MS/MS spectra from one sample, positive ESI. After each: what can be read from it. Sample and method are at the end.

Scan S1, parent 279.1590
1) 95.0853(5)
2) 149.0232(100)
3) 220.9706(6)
Likely formula C16H22O4 ([M+H]+, ion C16H23O4+). Class: Benzene and substituted derivatives. Confidence 0.96. Observed at 5.5 min.
Candidates for C16H22O4 [M+H]+, with the chance of each: Dibutyl phthalate, CCCCOC(=O)c1ccccc1C(=O)OCCCC 0.30; Diisobutyl phthalate, CC(C)COC(=O)c1ccccc1C(=O)OCC(C)C 0.11; MEHP, CCCCC(CC)COC(=O)c1ccccc1C(=O)O 0.07; Octyl hydrogen phthalate, CCCCCCCCOC(=O)c1ccccc1C(=O)O 0.05; something else 0.47
Peak assignments: 95.0853 = C7H11+; 149.0232 = C8H5O3+

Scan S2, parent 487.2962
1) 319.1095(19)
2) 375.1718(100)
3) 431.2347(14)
Tentatively CC(C)(C)c1cc2c(c(C(C)(C)C)c1)OP(=O)(O)Oc1c(cc(C(C)(C)C)cc1C(C)(C)C)C2 (C29H43O4P, [M+H]+). Class: Organic phosphoric acids and derivatives. Confidence 0.54. Observed at 6.1 min.
Candidates for C29H43O4P [M+H]+, with the chance of each: CC(C)(C)c1cc2c(c(C(C)(C)C)c1)OP(=O)(O)Oc1c(cc(C(C)(C)C)cc1C(C)(C)C)C2 0.54; CC(C)(C)c1ccc2c(C(C)(C)C)c1Cc1c(C(C)(C)C)ccc(c1C(C)(C)C)OP(=O)(O)O2 0.04; COP1(=O)Oc2c(cc(C(C)(C)C)cc2C(C)(C)C)-c2cc(C(C)(C)C)cc(C(C)(C)C)c2O1 0.04; CC(C)(C)c1cc2c(c(C(C)(C)C)c1)Cc1c(cc(C(C)(C)C)cc1C(C)(C)C)OP(=O)(O)O2 0.04; something else 0.34
Peak assignments: 319.1095 = C17H20O4P+; 375.1718 = C21H28O4P+; 431.2347 = C25H36O4P+

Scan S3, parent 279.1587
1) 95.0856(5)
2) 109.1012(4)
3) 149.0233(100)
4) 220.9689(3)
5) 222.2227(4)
Tentatively Dibutyl phthalate, CCCCOC(=O)c1ccccc1C(=O)OCCCC or a related isomer (C16H22O4, [M+H]+). Class: Benzene and substituted derivatives. Confidence 0.51. Observed at 6.2 min.
Candidates for C16H22O4 [M+H]+, with the chance of each: Dibutyl phthalate, CCCCOC(=O)c1ccccc1C(=O)OCCCC 0.51; Diisobutyl phthalate, CC(C)COC(=O)c1ccccc1C(=O)OCC(C)C 0.07; MEHP, CCCCC(CC)COC(=O)c1ccccc1C(=O)O 0.05; something else 0.37
Peak assignments: 95.0856 = C7H11+; 109.1012 = C8H13+; 149.0233 = C8H5O3+

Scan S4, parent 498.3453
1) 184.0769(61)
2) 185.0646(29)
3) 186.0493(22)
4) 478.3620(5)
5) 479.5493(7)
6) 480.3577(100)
Tentative composition C24H51NO7P+. What was isolated is the M+2 isotope of that ion. Observed at 7.4 min.

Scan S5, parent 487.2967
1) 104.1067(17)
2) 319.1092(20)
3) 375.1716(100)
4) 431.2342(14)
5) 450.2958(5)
Tentatively CC(C)(C)c1cc2c(c(C(C)(C)C)c1)OP(=O)(O)Oc1c(cc(C(C)(C)C)cc1C(C)(C)C)C2 (C29H43O4P, [M+H]+). Class: Organic phosphoric acids and derivatives. Confidence 0.52. Observed at 6.3 min.
Candidates for C29H43O4P [M+H]+, with the chance of each: CC(C)(C)c1cc2c(c(C(C)(C)C)c1)OP(=O)(O)Oc1c(cc(C(C)(C)C)cc1C(C)(C)C)C2 0.52; CC(C)(C)c1ccc2c(C(C)(C)C)c1Cc1c(C(C)(C)C)ccc(c1C(C)(C)C)OP(=O)(O)O2 0.04; COP1(=O)Oc2c(cc(C(C)(C)C)cc2C(C)(C)C)-c2cc(C(C)(C)C)cc(C(C)(C)C)c2O1 0.04; CC(C)(C)c1cc2c(c(C(C)(C)C)c1)Cc1c(cc(C(C)(C)C)cc1C(C)(C)C)OP(=O)(O)O2 0.04; something else 0.36
Peak assignments: 319.1092 = C17H20O4P+; 375.1716 = C21H28O4P+; 431.2342 = C25H36O4P+

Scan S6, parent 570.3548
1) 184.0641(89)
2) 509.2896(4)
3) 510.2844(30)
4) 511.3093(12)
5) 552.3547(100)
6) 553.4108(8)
Ion formula C30H53NO7P+; adduct and structure open. A better scan would help confirm this. Much of the strong signal is not assigned to this ion. Observed at 7.2 min.

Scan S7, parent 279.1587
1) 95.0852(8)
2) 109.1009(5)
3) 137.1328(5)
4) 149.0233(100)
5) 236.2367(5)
Tentatively Dibutyl phthalate, CCCCOC(=O)c1ccccc1C(=O)OCCCC or a related isomer (C16H22O4, [M+H]+). Class: Benzene and substituted derivatives. Confidence 0.51. Observed at 7.1 min.
Candidates for C16H22O4 [M+H]+, with the chance of each: Dibutyl phthalate, CCCCOC(=O)c1ccccc1C(=O)OCCCC 0.51; Diisobutyl phthalate, CC(C)COC(=O)c1ccccc1C(=O)OCC(C)C 0.07; MEHP, CCCCC(CC)COC(=O)c1ccccc1C(=O)O 0.05; something else 0.37
Peak assignments: 95.0852 = C7H11+; 109.1009 = C8H13+; 137.1328 = C10H17+; 149.0233 = C8H5O3+

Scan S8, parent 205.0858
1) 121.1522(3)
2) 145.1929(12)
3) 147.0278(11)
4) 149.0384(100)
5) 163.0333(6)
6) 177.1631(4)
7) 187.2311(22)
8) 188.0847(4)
Tentative composition C12H13O3+. A better scan would help confirm this. Observed at 6.1 min.

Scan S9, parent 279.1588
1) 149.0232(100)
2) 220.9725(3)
Likely formula C16H22O4 ([M+H]+, ion C16H23O4+). Class: Benzene and substituted derivatives. Confidence 0.90. Observed at 6.0 min.
Candidates for C16H22O4 [M+H]+, with the chance of each: Dibutyl phthalate, CCCCOC(=O)c1ccccc1C(=O)OCCCC 0.30; Diisobutyl phthalate, CC(C)COC(=O)c1ccccc1C(=O)OCC(C)C 0.08; MEHP, CCCCC(CC)COC(=O)c1ccccc1C(=O)O 0.05; Octyl hydrogen phthalate, CCCCCCCCOC(=O)c1ccccc1C(=O)O 0.05; something else 0.52
Peak assignments: 149.0232 = C8H5O3+

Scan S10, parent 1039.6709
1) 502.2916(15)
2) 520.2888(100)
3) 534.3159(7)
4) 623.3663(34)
Tentative composition C52H101N2O14P2+. A better scan would help confirm this. Much of the strong signal is not assigned to this ion. Observed at 6.9 min.

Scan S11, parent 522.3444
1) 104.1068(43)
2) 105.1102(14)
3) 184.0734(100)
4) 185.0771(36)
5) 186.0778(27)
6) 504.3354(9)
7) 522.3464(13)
Tentatively the lipid LPC 18:2 (C26H50NO7P, [M+H]+). What was isolated is the M+2 isotope of that ion. Confidence 0.66. Observed at 6.9 min.

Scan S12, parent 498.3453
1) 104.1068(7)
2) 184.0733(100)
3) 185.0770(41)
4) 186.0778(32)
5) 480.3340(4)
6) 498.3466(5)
Tentative composition C24H51NO7P+. Class: Glycerophospholipids. What was isolated is the M+2 isotope of that ion. Confidence 0.89. Observed at 7.4 min.

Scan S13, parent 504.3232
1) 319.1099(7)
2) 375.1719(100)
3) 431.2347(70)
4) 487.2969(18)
Tentative composition C29H47NO4P+. Confidence 0.59. Observed at 5.9 min.
Candidates for C29H43O4P [M+NH4]+, with the chance of each: CC(C)(C)c1cc2c(c(C(C)(C)C)c1)OP(=O)(O)Oc1c(cc(C(C)(C)C)cc1C(C)(C)C)C2 0.47; something else 0.53
Peak assignments: 319.1099 = C17H20O4P+; 375.1719 = C21H28O4P+; 431.2347 = C25H36O4P+; 487.2969 = C29H44O4P+

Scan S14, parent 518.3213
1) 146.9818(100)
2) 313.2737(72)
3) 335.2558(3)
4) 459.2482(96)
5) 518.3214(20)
Tentatively the lipid LPC 16:0 (C24H50NO7P, [M+Na]+). Confidence 0.64. Observed at 7.3 min.
Peak assignments: 146.9818 = C2H5NaO4P+; 313.2737 = C19H37O3+; 459.2482 = C21H41NaO7P+; 518.3214 = C24H50NNaO7P+ precursor

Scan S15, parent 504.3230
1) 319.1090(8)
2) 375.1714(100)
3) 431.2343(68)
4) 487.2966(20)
Tentative composition C29H47NO4P+. Confidence 0.59. Observed at 6.1 min.
Candidates for C29H43O4P [M+NH4]+, with the chance of each: CC(C)(C)c1cc2c(c(C(C)(C)C)c1)OP(=O)(O)Oc1c(cc(C(C)(C)C)cc1C(C)(C)C)C2 0.47; something else 0.53
Peak assignments: 319.1090 = C17H20O4P+; 375.1714 = C21H28O4P+; 431.2343 = C25H36O4P+; 487.2966 = C29H44O4P+

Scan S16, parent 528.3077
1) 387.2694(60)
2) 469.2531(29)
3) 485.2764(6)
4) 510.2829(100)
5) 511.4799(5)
Ion formula C27H47NO7P+; adduct and structure open. A better scan would help confirm this. Observed at 7.3 min.

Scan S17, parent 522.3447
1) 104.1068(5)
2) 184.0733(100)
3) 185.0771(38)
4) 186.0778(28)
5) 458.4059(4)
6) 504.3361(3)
Tentative composition C26H51NO7P+. What was isolated is the M+2 isotope of that ion. Confidence 0.50. Observed at 6.7 min.

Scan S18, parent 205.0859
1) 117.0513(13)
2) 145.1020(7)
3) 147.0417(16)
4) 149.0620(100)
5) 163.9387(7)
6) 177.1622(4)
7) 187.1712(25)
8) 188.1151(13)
Tentative composition C12H13O3+. A better scan would help confirm this. Much of the strong signal is not assigned to this ion. Observed at 5.5 min.

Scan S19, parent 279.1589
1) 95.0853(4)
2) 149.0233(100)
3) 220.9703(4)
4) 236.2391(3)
Likely formula C16H22O4 ([M+H]+, ion C16H23O4+). Class: Benzene and substituted derivatives. A better scan would help confirm this. Confidence 0.85. Observed at 5.8 min.
Candidates for C16H22O4 [M+H]+, with the chance of each: Dibutyl phthalate, CCCCOC(=O)c1ccccc1C(=O)OCCCC 0.27; Octyl hydrogen phthalate, CCCCCCCCOC(=O)c1ccccc1C(=O)O 0.08; Diisobutyl phthalate, CC(C)COC(=O)c1ccccc1C(=O)OCC(C)C 0.07; MEHP, CCCCC(CC)COC(=O)c1ccccc1C(=O)O 0.07; something else 0.51
Peak assignments: 149.0233 = C8H5O3+

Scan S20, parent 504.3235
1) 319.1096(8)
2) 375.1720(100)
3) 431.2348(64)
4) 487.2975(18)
Tentative composition C29H47NO4P+. Confidence 0.59. Observed at 5.7 min.
Candidates for C29H43O4P [M+NH4]+, with the chance of each: CC(C)(C)c1cc2c(c(C(C)(C)C)c1)OP(=O)(O)Oc1c(cc(C(C)(C)C)cc1C(C)(C)C)C2 0.47; something else 0.53
Peak assignments: 319.1096 = C17H20O4P+; 375.1720 = C21H28O4P+; 431.2348 = C25H36O4P+; 487.2975 = C29H44O4P+

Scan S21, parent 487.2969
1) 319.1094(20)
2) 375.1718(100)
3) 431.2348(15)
Tentatively CC(C)(C)c1cc2c(c(C(C)(C)C)c1)OP(=O)(O)Oc1c(cc(C(C)(C)C)cc1C(C)(C)C)C2 (C29H43O4P, [M+H]+). Class: Organic phosphoric acids and derivatives. Confidence 0.54. Observed at 5.8 min.
Candidates for C29H43O4P [M+H]+, with the chance of each: CC(C)(C)c1cc2c(c(C(C)(C)C)c1)OP(=O)(O)Oc1c(cc(C(C)(C)C)cc1C(C)(C)C)C2 0.54; CC(C)(C)c1ccc2c(C(C)(C)C)c1Cc1c(C(C)(C)C)ccc(c1C(C)(C)C)OP(=O)(O)O2 0.04; COP1(=O)Oc2c(cc(C(C)(C)C)cc2C(C)(C)C)-c2cc(C(C)(C)C)cc(C(C)(C)C)c2O1 0.04; CC(C)(C)c1cc2c(c(C(C)(C)C)c1)Cc1c(cc(C(C)(C)C)cc1C(C)(C)C)OP(=O)(O)O2 0.04; something else 0.34
Peak assignments: 319.1094 = C17H20O4P+; 375.1718 = C21H28O4P+; 431.2348 = C25H36O4P+

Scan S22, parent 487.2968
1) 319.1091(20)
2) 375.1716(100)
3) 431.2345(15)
Tentatively CC(C)(C)c1cc2c(c(C(C)(C)C)c1)OP(=O)(O)Oc1c(cc(C(C)(C)C)cc1C(C)(C)C)C2 (C29H43O4P, [M+H]+). Class: Organic phosphoric acids and derivatives. Confidence 0.54. Observed at 5.7 min.
Candidates for C29H43O4P [M+H]+, with the chance of each: CC(C)(C)c1cc2c(c(C(C)(C)C)c1)OP(=O)(O)Oc1c(cc(C(C)(C)C)cc1C(C)(C)C)C2 0.54; CC(C)(C)c1ccc2c(C(C)(C)C)c1Cc1c(C(C)(C)C)ccc(c1C(C)(C)C)OP(=O)(O)O2 0.04; COP1(=O)Oc2c(cc(C(C)(C)C)cc2C(C)(C)C)-c2cc(C(C)(C)C)cc(C(C)(C)C)c2O1 0.04; CC(C)(C)c1cc2c(c(C(C)(C)C)c1)Cc1c(cc(C(C)(C)C)cc1C(C)(C)C)OP(=O)(O)O2 0.04; something else 0.34
Peak assignments: 319.1091 = C17H20O4P+; 375.1716 = C21H28O4P+; 431.2345 = C25H36O4P+

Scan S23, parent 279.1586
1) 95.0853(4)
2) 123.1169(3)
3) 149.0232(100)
Tentatively Dibutyl phthalate, CCCCOC(=O)c1ccccc1C(=O)OCCCC or a related isomer (C16H22O4, [M+H]+). Class: Benzene and substituted derivatives. Confidence 0.52. Observed at 6.3 min.
Candidates for C16H22O4 [M+H]+, with the chance of each: Dibutyl phthalate, CCCCOC(=O)c1ccccc1C(=O)OCCCC 0.52; Diisobutyl phthalate, CC(C)COC(=O)c1ccccc1C(=O)OCC(C)C 0.07; MEHP, CCCCC(CC)COC(=O)c1ccccc1C(=O)O 0.05; something else 0.36
Peak assignments: 95.0853 = C7H11+; 149.0232 = C8H5O3+

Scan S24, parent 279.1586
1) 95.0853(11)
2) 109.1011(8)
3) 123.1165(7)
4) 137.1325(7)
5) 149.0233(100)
Tentatively Dibutyl phthalate, CCCCOC(=O)c1ccccc1C(=O)OCCCC or a related isomer (C16H22O4, [M+H]+). Class: Benzene and substituted derivatives. Confidence 0.51. Observed at 7.4 min.
Candidates for C16H22O4 [M+H]+, with the chance of each: Dibutyl phthalate, CCCCOC(=O)c1ccccc1C(=O)OCCCC 0.51; Diisobutyl phthalate, CC(C)COC(=O)c1ccccc1C(=O)OCC(C)C 0.07; MEHP, CCCCC(CC)COC(=O)c1ccccc1C(=O)O 0.05; something else 0.37
Peak assignments: 95.0853 = C7H11+; 109.1011 = C8H13+; 123.1165 = C9H15+; 137.1325 = C10H17+; 149.0233 = C8H5O3+

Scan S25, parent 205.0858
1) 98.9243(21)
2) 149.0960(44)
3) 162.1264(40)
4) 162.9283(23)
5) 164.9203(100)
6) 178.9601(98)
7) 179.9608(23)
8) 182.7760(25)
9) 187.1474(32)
Reads as inorganic or metal-containing ion. Confidence 0.80. Observed at 5.6 min.

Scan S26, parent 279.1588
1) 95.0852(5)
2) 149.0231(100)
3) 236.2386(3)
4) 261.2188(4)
Tentatively Dibutyl phthalate, CCCCOC(=O)c1ccccc1C(=O)OCCCC or a related isomer (C16H22O4, [M+H]+). Class: Benzene and substituted derivatives. Confidence 0.51. Observed at 6.5 min.
Candidates for C16H22O4 [M+H]+, with the chance of each: Dibutyl phthalate, CCCCOC(=O)c1ccccc1C(=O)OCCCC 0.51; Diisobutyl phthalate, CC(C)COC(=O)c1ccccc1C(=O)OCC(C)C 0.07; MEHP, CCCCC(CC)COC(=O)c1ccccc1C(=O)O 0.05; something else 0.37
Peak assignments: 95.0852 = C7H11+; 149.0231 = C8H5O3+

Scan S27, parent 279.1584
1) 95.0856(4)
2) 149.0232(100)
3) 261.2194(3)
Tentatively Dibutyl phthalate, CCCCOC(=O)c1ccccc1C(=O)OCCCC or a related isomer (C16H22O4, [M+H]+). Class: Benzene and substituted derivatives. Confidence 0.52. Observed at 6.8 min.
Candidates for C16H22O4 [M+H]+, with the chance of each: Dibutyl phthalate, CCCCOC(=O)c1ccccc1C(=O)OCCCC 0.52; Diisobutyl phthalate, CC(C)COC(=O)c1ccccc1C(=O)OCC(C)C 0.07; MEHP, CCCCC(CC)COC(=O)c1ccccc1C(=O)O 0.05; something else 0.36
Peak assignments: 95.0856 = C7H11+; 149.0232 = C8H5O3+

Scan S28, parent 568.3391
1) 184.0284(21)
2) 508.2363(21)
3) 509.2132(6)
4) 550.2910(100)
Ion formula C30H51NO7P+; adduct and structure open. A better scan would help confirm this. Much of the strong signal is not assigned to this ion. Observed at 6.6 min.

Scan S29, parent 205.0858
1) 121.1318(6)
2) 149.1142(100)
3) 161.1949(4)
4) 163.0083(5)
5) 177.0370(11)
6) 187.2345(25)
Tentative composition C12H13O3+. A better scan would help confirm this. Much of the strong signal is not assigned to this ion. Observed at 5.8 min.

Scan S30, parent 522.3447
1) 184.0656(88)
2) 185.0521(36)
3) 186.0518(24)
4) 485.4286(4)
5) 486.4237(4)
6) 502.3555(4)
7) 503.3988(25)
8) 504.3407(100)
Tentative composition C26H51NO7P+. What was isolated is the M+2 isotope of that ion. Confidence 0.56. Observed at 6.7 min.

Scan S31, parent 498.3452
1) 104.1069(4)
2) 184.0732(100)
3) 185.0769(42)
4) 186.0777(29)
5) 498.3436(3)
Ion formula C24H51NO7P+; adduct and structure open. Class: Glycerophospholipids. What was isolated is the M+2 isotope of that ion. Confidence 0.90. Observed at 7.3 min.

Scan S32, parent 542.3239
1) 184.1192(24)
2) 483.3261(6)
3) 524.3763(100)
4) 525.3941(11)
Tentative composition C28H49NO7P+. A better scan would help confirm this. Much of the strong signal is not assigned to this ion. Observed at 6.2 min.

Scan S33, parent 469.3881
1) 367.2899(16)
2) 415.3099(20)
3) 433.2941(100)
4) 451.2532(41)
Tentative composition C28H53O5+. A better scan would help confirm this. Much of the strong signal is not assigned to this ion. Observed at 6.9 min.

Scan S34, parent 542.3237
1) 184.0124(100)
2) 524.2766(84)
Tentative composition C28H49NO7P+. Class: Glycerophospholipids. A better scan would help confirm this. Confidence 0.88. Observed at 5.9 min.

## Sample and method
Species: Homo sapiens
Instrument: LTQ Velos ETD
Method: LC-MS/MS lipidomics positive mode
Clinical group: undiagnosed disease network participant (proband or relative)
Material: blood plasma
Data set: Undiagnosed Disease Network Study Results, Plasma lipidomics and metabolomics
